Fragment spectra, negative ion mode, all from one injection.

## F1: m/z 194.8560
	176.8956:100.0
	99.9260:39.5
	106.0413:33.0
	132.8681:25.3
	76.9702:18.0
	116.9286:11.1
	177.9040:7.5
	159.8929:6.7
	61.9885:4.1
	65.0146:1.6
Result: Likely inorganic or metal-containing ion. The spectrum may be mixed. RT = 1138 s Energy setting: 77.

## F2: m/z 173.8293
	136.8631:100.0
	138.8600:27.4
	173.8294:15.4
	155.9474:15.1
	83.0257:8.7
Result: Likely inorganic or metal-containing ion. RT = 1139 s Energy setting: 77.

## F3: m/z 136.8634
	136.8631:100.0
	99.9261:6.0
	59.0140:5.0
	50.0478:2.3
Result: Likely inorganic or metal-containing ion. This scan alone may not settle the call. The spectrum may be mixed. RT = 1139 s Energy setting: 77.

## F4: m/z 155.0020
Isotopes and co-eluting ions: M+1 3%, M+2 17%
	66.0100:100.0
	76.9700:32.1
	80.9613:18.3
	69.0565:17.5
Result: Tentative composition C3H7O5S-. RT = 1140 s Energy setting: 77.

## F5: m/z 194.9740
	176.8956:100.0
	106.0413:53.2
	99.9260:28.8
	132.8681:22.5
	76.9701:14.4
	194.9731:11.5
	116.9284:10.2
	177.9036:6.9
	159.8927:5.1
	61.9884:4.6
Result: Likely inorganic or metal-containing ion. The spectrum may be mixed. RT = 1140 s Energy setting: 77.

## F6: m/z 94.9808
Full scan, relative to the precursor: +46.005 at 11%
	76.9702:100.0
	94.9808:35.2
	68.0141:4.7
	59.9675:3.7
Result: Ion formula CH3O3S-; adduct and structure open. This scan alone may not settle the call. RT = 1140 s Energy setting: 77.
Annotated peaks: 76.9702 = CHO2S-; 94.9808 = precursor
Candidates for CH4O3S [M-H]-, with the chance of each: Methanesulfonic acid, CS(=O)(=O)O 0.16; C=S(=O)(O)O 0.03; none of these 0.81

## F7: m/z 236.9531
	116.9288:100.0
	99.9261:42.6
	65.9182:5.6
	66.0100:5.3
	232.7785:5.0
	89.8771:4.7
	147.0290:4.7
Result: Likely inorganic or metal-containing ion. This scan alone may not settle the call. RT = 1140 s Energy setting: 77.

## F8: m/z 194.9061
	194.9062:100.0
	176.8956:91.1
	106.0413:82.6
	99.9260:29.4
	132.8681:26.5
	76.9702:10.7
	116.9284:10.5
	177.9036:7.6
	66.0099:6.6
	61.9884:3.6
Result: Likely inorganic or metal-containing ion. RT = 1140 s Energy setting: 77.

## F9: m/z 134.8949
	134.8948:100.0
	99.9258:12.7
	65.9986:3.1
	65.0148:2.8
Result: Likely inorganic or metal-containing ion. This scan alone may not settle the call. The spectrum may be mixed. RT = 1140 s Energy setting: 77.

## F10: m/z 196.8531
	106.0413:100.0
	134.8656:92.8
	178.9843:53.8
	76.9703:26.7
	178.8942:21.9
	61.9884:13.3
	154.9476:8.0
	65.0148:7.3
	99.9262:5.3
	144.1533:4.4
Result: Likely inorganic or metal-containing ion. The spectrum may be mixed. RT = 1140 s Energy setting: 77.

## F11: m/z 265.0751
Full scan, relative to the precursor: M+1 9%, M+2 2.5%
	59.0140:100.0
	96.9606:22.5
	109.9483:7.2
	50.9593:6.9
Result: Ion formula C10H17O6S-; adduct and structure open. This scan alone may not settle the call. RT = 1141 s Energy setting: 77.
Annotated peaks: 59.0140 = C2H3O2-; 96.9606 = HO4S-

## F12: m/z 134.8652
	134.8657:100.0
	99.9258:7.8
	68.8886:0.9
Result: Likely inorganic or metal-containing ion. This scan alone may not settle the call. The spectrum may be mixed. RT = 1141 s Energy setting: 77.

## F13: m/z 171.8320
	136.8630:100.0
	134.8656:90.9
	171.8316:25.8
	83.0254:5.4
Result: Likely inorganic or metal-containing ion. This scan alone may not settle the call. RT = 1141 s Energy setting: 77.

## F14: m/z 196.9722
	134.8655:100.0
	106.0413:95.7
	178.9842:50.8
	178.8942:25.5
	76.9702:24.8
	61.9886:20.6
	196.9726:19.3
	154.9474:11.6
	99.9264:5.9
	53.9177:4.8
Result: Likely inorganic or metal-containing ion. The spectrum may be mixed. RT = 1141 s Energy setting: 77.

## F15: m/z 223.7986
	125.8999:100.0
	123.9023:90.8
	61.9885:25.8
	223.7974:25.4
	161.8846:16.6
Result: Likely inorganic or metal-containing ion. RT = 1141 s Energy setting: 77.

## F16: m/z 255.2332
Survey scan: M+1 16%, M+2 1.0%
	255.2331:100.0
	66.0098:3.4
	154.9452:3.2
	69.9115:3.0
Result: Tentative composition C16H31O2-. RT = 1142 s Energy setting: 77.

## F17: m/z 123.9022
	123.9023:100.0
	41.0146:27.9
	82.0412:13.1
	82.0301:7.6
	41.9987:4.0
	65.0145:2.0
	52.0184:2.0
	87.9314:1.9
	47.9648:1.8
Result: Formula: undetermined. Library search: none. RT = 1142 s Energy setting: 77.

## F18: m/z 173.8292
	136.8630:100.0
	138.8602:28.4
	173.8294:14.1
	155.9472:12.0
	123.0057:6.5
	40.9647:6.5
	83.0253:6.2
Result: Likely inorganic or metal-containing ion. RT = 1142 s Energy setting: 77.

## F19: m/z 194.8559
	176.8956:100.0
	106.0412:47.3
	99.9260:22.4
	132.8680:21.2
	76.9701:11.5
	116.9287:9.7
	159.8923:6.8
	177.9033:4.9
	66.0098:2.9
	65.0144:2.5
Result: Likely inorganic or metal-containing ion. The spectrum may be mixed. RT = 1142 s Energy setting: 77.

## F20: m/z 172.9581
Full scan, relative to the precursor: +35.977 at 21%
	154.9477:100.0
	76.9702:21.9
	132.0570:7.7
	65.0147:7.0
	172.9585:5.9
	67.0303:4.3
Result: Tentative composition C2H5O5S2-. This scan alone may not settle the call. RT = 1143 s Energy setting: 77.
Annotated peaks: 76.9702 = CHO2S-; 154.9477 = C2H3O4S2-; 172.9585 = precursor

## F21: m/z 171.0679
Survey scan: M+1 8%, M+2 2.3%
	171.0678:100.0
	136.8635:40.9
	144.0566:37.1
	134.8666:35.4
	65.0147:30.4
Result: Ion formula C9H7N4-; adduct and structure open. This scan alone may not settle the call. RT = 1143 s Energy setting: 77.

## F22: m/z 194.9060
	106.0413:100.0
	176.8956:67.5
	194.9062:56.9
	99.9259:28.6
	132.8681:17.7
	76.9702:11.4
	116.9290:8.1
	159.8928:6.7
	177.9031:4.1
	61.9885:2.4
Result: Likely inorganic or metal-containing ion. RT = 1143 s Energy setting: 77.

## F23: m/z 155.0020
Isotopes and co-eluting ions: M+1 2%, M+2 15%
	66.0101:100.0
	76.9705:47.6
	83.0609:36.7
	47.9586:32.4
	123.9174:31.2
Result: Tentative composition C3H7O5S-. This scan alone may not settle the call. RT = 1143 s Energy setting: 77.

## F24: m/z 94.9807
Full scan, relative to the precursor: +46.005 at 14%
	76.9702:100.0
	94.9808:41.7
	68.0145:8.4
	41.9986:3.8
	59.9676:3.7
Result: Ion CH3O3S-, likely [M-H]- of CH4O3S; structure open. This scan alone may not settle the call. RT = 1143 s Energy setting: 77.
Annotated peaks: 76.9702 = CHO2S-; 94.9808 = precursor
Candidates for CH4O3S [M-H]-, with the chance of each: Methanesulfonic acid, CS(=O)(=O)O 0.29; C=S(=O)(O)O 0.04; none of these 0.67

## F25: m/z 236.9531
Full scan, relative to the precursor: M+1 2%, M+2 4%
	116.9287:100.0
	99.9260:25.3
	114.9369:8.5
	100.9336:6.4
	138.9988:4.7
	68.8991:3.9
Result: Likely inorganic or metal-containing ion. This scan alone may not settle the call. RT = 1143 s Energy setting: 77.

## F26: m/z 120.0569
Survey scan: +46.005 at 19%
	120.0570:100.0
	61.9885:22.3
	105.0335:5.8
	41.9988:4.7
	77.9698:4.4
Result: Tentative composition C6H6N3-. This scan alone may not settle the call. RT = 1143 s Energy setting: 77.

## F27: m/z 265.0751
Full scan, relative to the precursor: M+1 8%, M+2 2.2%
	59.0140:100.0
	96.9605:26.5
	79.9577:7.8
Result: Ion formula C10H17O6S-; adduct and structure open. This scan alone may not settle the call. RT = 1144 s Energy setting: 77.
Annotated peaks: 59.0140 = C2H3O2-; 96.9605 = HO4S-

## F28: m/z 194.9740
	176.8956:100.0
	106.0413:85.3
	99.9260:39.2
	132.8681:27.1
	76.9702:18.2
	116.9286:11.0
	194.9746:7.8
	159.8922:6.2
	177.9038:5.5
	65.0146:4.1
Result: Likely inorganic or metal-containing ion. The spectrum may be mixed. RT = 1144 s Energy setting: 77.

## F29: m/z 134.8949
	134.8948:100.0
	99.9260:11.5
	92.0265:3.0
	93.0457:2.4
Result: Likely inorganic or metal-containing ion. This scan alone may not settle the call. The spectrum may be mixed. RT = 1144 s Energy setting: 77.

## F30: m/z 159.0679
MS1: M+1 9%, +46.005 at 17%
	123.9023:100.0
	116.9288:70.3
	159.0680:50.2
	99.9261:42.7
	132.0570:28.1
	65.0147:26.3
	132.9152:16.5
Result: Tentative composition C8H7N4-. This scan alone may not settle the call. Much of the strong signal is not assigned to this ion. RT = 1144 s Energy setting: 77.

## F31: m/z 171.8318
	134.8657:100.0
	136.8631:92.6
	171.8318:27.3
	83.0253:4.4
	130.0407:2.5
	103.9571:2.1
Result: Likely inorganic or metal-containing ion. This scan alone may not settle the call. RT = 1145 s Energy setting: 77.

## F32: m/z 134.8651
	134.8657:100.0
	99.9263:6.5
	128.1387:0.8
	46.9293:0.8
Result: Likely inorganic or metal-containing ion. This scan alone may not settle the call. The spectrum may be mixed. RT = 1145 s Energy setting: 77.

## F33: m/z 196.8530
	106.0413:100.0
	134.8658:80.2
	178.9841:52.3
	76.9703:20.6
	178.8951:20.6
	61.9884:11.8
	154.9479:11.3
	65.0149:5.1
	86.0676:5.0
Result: Likely inorganic or metal-containing ion. The spectrum may be mixed. RT = 1145 s Energy setting: 77.

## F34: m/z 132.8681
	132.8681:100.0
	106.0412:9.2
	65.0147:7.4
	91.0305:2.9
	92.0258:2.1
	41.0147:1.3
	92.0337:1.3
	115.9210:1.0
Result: Formula: undetermined. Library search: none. RT = 1145 s Energy setting: 77.

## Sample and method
Acquired on: Thermo Orbitrap Exploris 240
Preparation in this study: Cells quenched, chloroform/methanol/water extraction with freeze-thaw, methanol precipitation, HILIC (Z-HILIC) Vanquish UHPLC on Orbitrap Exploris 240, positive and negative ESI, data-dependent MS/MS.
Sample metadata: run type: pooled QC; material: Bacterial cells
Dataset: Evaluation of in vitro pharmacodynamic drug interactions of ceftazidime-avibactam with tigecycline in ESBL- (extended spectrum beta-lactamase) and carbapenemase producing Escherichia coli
